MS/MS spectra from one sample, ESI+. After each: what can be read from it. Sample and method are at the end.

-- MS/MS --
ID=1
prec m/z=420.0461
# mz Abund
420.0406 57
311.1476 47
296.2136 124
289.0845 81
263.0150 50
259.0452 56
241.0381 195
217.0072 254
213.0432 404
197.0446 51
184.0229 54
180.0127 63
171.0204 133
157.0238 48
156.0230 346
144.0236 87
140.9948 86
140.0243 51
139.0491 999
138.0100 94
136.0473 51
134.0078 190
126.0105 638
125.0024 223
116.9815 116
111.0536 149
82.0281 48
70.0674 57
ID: Fragments with one fitting formula: 139.0491 C6H7N2O2+, 111.0536 C5H7N2O+. Ranked ion formulas (unconfirmed): C15H13F3N3O6S+ 0.17. RT = 205 s

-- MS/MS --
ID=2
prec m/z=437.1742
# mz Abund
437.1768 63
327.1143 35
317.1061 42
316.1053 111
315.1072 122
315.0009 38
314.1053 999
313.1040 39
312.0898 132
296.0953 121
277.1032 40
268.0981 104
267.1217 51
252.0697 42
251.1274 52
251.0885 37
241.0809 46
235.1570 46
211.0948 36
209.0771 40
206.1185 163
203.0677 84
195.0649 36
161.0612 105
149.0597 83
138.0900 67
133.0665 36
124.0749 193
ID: Unassigned. RT = 211 s

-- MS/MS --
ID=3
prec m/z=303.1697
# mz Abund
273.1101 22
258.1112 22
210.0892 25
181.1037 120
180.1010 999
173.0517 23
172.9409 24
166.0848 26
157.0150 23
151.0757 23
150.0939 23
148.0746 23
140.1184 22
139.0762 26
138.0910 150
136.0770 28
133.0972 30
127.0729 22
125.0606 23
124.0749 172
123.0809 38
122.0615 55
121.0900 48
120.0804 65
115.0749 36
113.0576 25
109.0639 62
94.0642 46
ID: Tentative composition C17H23N2O3+. Confidence 0.53. RT = 260 s.
Annotated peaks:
  94.0642 C6H8N+
  109.0639 C7H9O+
  120.0804 C8H10N+
  124.0749 C7H10NO+
  138.0910 C8H12NO+
  180.1010 C10H14NO2+

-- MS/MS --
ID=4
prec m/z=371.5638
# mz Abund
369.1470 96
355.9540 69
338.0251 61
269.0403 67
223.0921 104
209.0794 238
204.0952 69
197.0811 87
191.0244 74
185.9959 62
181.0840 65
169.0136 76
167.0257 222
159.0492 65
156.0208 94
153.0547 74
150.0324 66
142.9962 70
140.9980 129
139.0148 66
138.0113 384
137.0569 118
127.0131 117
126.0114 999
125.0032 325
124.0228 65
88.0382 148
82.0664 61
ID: Fragments with one fitting formula: 142.9962 C5H3O5+, 88.0382 C3H6NO2+. RT = 220 s

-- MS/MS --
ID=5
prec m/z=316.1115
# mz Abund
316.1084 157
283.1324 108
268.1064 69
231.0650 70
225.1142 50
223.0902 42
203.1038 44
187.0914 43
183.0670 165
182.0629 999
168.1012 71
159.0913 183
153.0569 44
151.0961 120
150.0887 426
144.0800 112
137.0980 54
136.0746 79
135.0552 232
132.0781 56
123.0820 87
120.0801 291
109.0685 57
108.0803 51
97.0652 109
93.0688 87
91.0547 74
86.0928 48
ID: Likely 5-O-Desmethyl Omeprazole Sulfide, COc1c(C)cnc(CSc2nc3ccc(O)cc3[nH]2)c1C (C16H17N3O2S, [M+H]+). Likely class: Benzimidazoles. Confidence 0.74. RT = 218 s.
Structure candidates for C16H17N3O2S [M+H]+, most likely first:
  74% 5-O-Desmethyl Omeprazole Sulfide, COc1c(C)cnc(CSc2nc3ccc(O)cc3[nH]2)c1C
  26% none of these
Annotated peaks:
  93.0688 C7H9+
  108.0803 C7H10N+
  120.0801 C8H10N+
  135.0552 C7H7N2O+
  136.0746 C8H10NO+
  144.0800 C10H10N+
  159.0913 C10H11N2+
  168.1012 C9H14NO2+
  182.0629 C9H12NOS+
  268.1064 C15H14N3O2+ loss of CH4S
  316.1084 precursor

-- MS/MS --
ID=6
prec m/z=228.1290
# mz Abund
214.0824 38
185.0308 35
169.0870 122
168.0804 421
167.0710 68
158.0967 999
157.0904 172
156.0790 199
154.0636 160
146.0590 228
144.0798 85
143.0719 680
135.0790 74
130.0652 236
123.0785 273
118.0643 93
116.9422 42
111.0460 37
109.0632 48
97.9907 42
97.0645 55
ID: No annotation. RT = 119 s

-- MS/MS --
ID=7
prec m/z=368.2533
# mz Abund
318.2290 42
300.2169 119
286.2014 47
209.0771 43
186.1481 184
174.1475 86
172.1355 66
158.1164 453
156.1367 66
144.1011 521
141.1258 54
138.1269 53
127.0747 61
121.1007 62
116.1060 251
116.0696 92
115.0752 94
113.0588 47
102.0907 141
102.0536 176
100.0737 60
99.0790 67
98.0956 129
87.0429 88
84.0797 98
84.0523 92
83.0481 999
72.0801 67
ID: Fragments with one fitting formula: 144.1011 C7H14NO2+, 138.1269 C9H16N+, 127.0747 C7H11O2+, 121.1007 C9H13+, 116.0696 C5H10NO2+, 115.0752 C6H11O2+, 102.0536 C4H8NO2+, 98.0956 C6H12N+, 87.0429 C4H7O2+, 84.0797 C5H10N+, 72.0801 C4H10N+. Ranked ion formulas (unconfirmed): C19H34N3O4+ 0.49. RT = 251 s

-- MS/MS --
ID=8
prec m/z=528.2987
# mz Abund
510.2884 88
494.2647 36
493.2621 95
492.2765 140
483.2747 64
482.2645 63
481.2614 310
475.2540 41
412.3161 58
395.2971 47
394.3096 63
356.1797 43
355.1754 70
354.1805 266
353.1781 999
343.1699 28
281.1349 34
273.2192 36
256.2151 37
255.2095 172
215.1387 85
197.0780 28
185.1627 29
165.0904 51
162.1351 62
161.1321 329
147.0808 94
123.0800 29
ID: Tentative composition C27H46NO7S+. This scan alone may not settle the call. RT = 239 s

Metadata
Study organism: Homo sapiens
MS platform: maXis
Preparation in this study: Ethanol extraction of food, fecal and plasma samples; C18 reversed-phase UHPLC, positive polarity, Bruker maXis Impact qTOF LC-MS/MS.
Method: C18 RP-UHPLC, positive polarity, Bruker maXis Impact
Extract: ethanol
Dataset: CIAO C18-LC-MS/MS Positive Polarity
Keywords: fecal, plasma, food
MassIVE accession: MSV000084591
